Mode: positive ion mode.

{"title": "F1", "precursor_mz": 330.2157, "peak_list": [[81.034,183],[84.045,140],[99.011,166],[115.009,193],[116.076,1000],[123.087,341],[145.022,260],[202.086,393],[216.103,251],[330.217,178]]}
By mass alone: 84.045 C4H6NO+, 81.034 C5H5O+. RT 0.4 min.

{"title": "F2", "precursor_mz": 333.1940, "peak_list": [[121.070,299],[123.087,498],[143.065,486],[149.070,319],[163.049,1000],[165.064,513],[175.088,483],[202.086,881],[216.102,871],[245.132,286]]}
No annotation. RT 0.6 min.

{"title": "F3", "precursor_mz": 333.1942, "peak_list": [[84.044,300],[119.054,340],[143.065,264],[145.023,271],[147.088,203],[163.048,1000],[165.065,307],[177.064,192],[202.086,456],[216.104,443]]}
By mass alone: 84.044 C4H6NO+. Possible markers: 84.044 (glutamate or glutamine fragment). RT 0.6 min.

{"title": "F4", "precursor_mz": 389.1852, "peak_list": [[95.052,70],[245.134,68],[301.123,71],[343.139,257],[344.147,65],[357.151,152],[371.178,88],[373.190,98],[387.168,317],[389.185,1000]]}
Best ion formula, uncertain: C24H25N2O3+. This scan alone may not settle the call. RT 0.8 min.

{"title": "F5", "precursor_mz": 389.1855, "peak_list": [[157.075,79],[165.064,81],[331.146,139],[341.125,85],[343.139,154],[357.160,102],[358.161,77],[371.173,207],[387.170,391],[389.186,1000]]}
Best ion formula, uncertain: C24H25N2O3+. This scan alone may not settle the call. RT 0.9 min.

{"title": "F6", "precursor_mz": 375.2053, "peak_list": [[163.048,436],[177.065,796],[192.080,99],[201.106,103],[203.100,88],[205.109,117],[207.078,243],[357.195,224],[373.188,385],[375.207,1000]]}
Losses from the precursor: H2O to 357.195. RT 1.0 min.

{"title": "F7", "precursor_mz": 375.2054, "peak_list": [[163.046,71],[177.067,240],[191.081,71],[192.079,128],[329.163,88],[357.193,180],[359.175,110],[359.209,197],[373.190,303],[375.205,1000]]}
Losses from the precursor: H2O to 357.193, C2H6O to 329.163. RT 1.1 min.

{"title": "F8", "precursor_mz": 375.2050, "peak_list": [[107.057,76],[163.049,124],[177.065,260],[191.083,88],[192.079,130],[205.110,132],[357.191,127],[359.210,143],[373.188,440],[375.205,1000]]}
Formula candidates: C17H32N2O5P+, score 0.14. RT 1.1 min.

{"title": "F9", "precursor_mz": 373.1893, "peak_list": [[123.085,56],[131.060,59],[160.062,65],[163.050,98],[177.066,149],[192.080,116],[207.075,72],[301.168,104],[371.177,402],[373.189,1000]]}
By mass alone: 160.062 C7H6N5+, 131.060 C8H7N2+. RT 1.3 min.

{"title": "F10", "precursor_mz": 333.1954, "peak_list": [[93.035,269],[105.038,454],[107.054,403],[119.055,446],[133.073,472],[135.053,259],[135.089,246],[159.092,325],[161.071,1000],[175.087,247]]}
By mass alone: 159.092 C10H11N2+. Possible markers: 159.092 (tryptophan immonium). RT 1.6 min.

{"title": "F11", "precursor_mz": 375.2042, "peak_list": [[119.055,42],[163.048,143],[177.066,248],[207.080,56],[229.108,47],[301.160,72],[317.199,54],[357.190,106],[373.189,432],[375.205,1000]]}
Unknown. RT 1.8 min.

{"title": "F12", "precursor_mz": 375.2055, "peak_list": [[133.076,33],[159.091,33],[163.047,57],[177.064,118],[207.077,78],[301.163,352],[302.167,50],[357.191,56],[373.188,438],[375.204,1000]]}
By mass alone: 159.091 C10H11N2+, 133.076 C8H9N2+. RT 1.9 min.

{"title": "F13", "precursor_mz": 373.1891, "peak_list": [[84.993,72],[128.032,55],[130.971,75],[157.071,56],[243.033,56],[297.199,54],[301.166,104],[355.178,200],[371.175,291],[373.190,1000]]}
Losses from the precursor: H2O to 355.178. RT 2.0 min.

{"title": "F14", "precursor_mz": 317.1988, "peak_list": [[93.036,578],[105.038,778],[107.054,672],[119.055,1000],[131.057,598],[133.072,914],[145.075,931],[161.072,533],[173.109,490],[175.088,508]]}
No confident match or formula. RT 2.0 min.

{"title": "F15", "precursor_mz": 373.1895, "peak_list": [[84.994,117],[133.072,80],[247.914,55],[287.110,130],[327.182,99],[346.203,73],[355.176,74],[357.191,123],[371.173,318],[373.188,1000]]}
Losses from the precursor: CH2O2 to 327.182. RT 2.1 min.

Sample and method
Mass spectrometer: maXis
Sample metadata: run type: blank; method: C18 reverse phase, ESI positive, maXis
Dataset: Sarcophyton coral samples from Palau
